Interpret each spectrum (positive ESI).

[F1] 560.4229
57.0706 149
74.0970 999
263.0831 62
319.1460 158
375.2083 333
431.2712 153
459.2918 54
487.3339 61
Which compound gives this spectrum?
Small ions: 74.0970 C4H12N+. Tentative formulas, best first: C34H59NO3P+, score 0.24. Retention 6.6 min.

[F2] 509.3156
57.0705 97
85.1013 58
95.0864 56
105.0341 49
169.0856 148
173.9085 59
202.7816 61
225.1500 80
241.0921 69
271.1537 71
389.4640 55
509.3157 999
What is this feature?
Composition C30H47NaO3P+; not identified further. Another ion of the same compound would help confirm this. Retention 6.6 min.

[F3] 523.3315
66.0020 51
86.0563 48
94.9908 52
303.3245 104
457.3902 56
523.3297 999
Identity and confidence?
Tentative composition C31H49NaO3P+. Another ion of the same compound would help confirm this. Retention 6.7 min.

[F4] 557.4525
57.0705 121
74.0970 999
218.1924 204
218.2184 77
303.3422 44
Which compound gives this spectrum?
Small ions: 74.0970 C4H12N+, 57.0705 C4H9+. Tentative formulas, best first: C31H61N2O6+, score 0.46. Retention 6.7 min.

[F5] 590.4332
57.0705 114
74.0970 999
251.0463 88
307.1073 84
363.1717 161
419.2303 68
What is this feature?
Small ions: 74.0970 C4H12N+, 57.0705 C4H9+. Retention 6.7 min.

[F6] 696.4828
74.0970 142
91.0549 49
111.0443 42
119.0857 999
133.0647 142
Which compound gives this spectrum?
Small ions: 133.0647 C9H9O+, 119.0857 C9H11+, 74.0970 C4H12N+. Tentative formulas, best first: C42H66NO7+, score 0.36. Retention 6.8 min.

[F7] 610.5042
57.0706 144 C4H9+
74.0971 999 C4H12N+
217.7448 384
217.7756 59
303.3156 122
506.2965 56
Identity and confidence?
Tentative composition C36H68NO6+. (p = 0.85). Retention 6.9 min.

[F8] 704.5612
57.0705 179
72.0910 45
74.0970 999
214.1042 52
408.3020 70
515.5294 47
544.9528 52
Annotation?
Small ions: 74.0970 C4H12N+, 57.0705 C4H9+. Retention 7.3 min.

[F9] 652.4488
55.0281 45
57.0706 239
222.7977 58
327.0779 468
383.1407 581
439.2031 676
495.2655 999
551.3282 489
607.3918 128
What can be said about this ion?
Neutral losses: C2H7N to 607.3918. Tentative formulas, best first: C40H63NO4P+, score 0.31. Retention 7.4 min.

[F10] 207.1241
64.0774 57
65.0601 55
74.9709 54
80.9484 167
83.0609 230 C4H7N2+
124.0872 360 C6H10N3+ loss of C4H5NO
148.0870 405 C8H10N3+ loss of C2H5NO
165.1135 999 C8H13N4+ loss of C2H2O
166.0974 269 C8H12N3O+ loss of C2H3N
207.1238 244 C10H15N4O+ (precursor)
Annotation?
Ion C10H15N4O+, likely [M+H]+ of C10H14N4O; structure open. (p = 0.80). Retention 7.5 min.

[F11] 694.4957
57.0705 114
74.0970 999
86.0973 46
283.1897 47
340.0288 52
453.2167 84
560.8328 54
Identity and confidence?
Small ions: 74.0970 C4H12N+, 57.0705 C4H9+. Retention 7.6 min.

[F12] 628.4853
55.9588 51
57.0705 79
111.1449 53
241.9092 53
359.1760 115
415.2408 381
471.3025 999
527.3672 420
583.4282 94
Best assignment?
Small ions: 57.0705 C4H9+. Tentative formulas, best first: C39H67NO3P+, score 0.15. Retention 7.6 min.

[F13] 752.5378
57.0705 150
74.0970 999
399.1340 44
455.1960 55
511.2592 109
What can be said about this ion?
Small ions: 74.0970 C4H12N+, 57.0705 C4H9+. Retention 7.7 min.

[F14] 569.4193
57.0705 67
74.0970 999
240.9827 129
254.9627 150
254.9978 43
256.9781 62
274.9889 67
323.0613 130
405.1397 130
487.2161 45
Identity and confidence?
Small ions: 74.0970 C4H12N+, 57.0705 C4H9+. Retention 7.8 min.

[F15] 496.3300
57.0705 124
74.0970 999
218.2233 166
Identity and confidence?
Small ions: 74.0970 C4H12N+, 57.0705 C4H9+. Retention 7.9 min.

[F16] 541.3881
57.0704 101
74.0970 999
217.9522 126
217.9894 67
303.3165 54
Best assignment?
Small ions: 74.0970 C4H12N+, 57.0704 C4H9+. Retention 7.9 min.

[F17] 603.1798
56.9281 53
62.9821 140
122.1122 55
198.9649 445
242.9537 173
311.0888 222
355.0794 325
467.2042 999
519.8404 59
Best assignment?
Tentative formulas, best first: C21H36N2O16P+, score 0.20. Retention 8.3 min.

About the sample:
Listed for the study as a whole: Botrytis cinerea, Bacillus subtilis
Instrument: Q Exactive HF
Preparation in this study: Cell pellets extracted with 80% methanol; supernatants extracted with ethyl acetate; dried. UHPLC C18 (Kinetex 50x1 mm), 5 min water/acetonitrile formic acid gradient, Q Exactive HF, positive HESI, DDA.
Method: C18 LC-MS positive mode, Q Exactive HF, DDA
Title: Botrytis-Bacillus - Interaction
MassIVE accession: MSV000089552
